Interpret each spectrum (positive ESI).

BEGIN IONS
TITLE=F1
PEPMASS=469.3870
59.062 5
95.087 4
149.133 4 C11H17+
163.150 4
217.193 4
263.238 5 C18H31O+
279.230 6 C18H31O2+
283.172 4
291.236 17
303.237 6
317.285 4
349.171 17
349.341 6
367.180 12
367.368 12
397.346 10 C28H45O+ loss of H8O4
405.374 6 C27H49O2+ loss of CH2O2 + H2O
409.175 13
415.358 96 C28H47O2+ loss of 3 H2O
433.367 74 C28H49O3+ loss of 2 H2O
451.378 9 C28H51O4+ loss of H2O
469.390 100 precursor
END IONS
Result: Best ion formula, uncertain: C28H53O5+. This scan alone may not settle the call. Estimated probability 0.78. tR 1.4 min.

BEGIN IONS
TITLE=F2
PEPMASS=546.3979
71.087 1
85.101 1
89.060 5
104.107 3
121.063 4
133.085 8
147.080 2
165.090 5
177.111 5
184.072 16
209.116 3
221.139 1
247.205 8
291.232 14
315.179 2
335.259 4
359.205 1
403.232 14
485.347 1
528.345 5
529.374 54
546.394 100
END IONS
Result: Losses from the precursor: NH3 to 529.374. Tentative formulas, best first: C29H56NO8+ (85% of fragment height). If C29H56NO8+: peaks explained: 529.374 C29H53O8+, 403.232 C20H35O8+, 291.232 C19H31O2+, 247.205 C17H27O+, 209.116 C12H17O3+, 165.090 C10H13O2+. tR 1.5 min.

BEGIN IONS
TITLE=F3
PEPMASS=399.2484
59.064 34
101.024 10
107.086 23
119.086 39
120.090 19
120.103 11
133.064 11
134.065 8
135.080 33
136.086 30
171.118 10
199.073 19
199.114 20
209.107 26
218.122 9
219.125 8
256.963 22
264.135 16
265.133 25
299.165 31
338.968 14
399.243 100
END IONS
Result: Best ion formula, uncertain: C18H40O7P+. This scan alone may not settle the call. tR 1.3 min.

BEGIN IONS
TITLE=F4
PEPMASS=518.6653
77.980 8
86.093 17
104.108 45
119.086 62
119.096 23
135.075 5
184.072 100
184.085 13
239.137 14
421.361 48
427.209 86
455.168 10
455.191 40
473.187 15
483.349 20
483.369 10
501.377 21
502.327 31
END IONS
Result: By mass alone: 119.086 C9H11+, 104.108 C5H14NO+. Often a marker: 104.108 (choline); isomers are possible. tR 1.3 min.

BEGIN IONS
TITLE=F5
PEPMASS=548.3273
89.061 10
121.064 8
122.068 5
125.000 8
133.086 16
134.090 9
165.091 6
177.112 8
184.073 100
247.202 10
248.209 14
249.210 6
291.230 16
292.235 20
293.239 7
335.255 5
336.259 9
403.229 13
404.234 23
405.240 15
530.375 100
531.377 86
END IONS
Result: By mass alone: 133.086 C6H13O3+, 89.061 C4H9O2+. Often a marker: 133.086 (polyethylene glycol unit); isomers are possible. tR 1.4 min.

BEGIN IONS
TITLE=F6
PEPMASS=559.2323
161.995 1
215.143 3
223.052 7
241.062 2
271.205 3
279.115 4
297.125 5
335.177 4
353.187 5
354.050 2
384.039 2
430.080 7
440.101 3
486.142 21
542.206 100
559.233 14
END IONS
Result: Losses from the precursor: NH3 to 542.206. Tentative formulas, best first: C34H31N4O4+ (93% of fragment height). tR 1.5 min.

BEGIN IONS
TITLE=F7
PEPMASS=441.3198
71.086 3 C5H11+
77.040 1
85.101 1
88.113 1
89.059 9
118.082 1
119.087 10
121.066 12 C8H9O+
133.085 18
163.108 1
163.118 3
165.090 8
165.096 1
177.146 1
209.119 3
227.131 2
247.208 8
271.166 1
291.235 6
315.181 65 C16H27O6+
406.338 4
441.320 100 precursor
END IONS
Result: C25H45O6+; most likely C25H44O6 as [M+H]+. No structure assigned. This scan alone may not settle the call. Estimated probability 0.92. tR 1.6 min.
Candidates for C25H44O6 [M+H]+, with the chance of each: 21% CCCCCCC(C)(C)c1ccc(OCCOCCOCCOCCOCCO)cc1; 20% CCCCCCCCCc1ccc(OCCOCCOCCOCCOCCO)cc1; 59% other

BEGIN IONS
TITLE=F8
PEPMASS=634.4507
89.061 3
121.065 1
131.071 1
133.086 6 C6H13O3+
147.081 1
165.091 2 C10H13O2+
175.097 1
177.112 4 C8H17O4+
209.117 1
221.138 1
247.205 5 C17H27O+
265.163 1
273.221 1
291.232 11 C19H31O2+
317.248 1
335.257 3 C21H35O3+
491.283 5 C24H43O10+
529.373 1
573.400 1
617.425 38 C33H61O10+ loss of NH3
632.418 1
634.451 100 precursor
END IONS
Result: [M+NH4]+ of C33H60O10; best candidate, uncertain: Nonoxynol-9, CCCCCCCCCc1ccc(OCCOCCOCCOCCOCCOCCOCCOCCOCCO)cc1. Estimated probability 0.64. tR 1.5 min.
Candidates for C33H60O10 [M+NH4]+, with the chance of each: 64% Nonoxynol-9, CCCCCCCCCc1ccc(OCCOCCOCCOCCOCCOCCOCCOCCOCCO)cc1; 7% CCC(C)CCC(CC)c1ccc(OCCOCCOCCOCCOCCOCCOCCOCCOCCO)cc1; 6% CCC(C)CC(C)(CC)c1ccc(OCCOCCOCCOCCOCCOCCOCCOCCOCCO)cc1; 4% CCCCCCC(C)(C)c1ccc(OCCOCCOCCOCCOCCOCCOCCOCCOCCO)cc1; 19% other

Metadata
Organism or sample type: Homo sapiens
Study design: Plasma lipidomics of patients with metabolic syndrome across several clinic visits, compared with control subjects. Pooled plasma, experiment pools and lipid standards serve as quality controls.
Material: plasma
Clinical group: control
Dataset: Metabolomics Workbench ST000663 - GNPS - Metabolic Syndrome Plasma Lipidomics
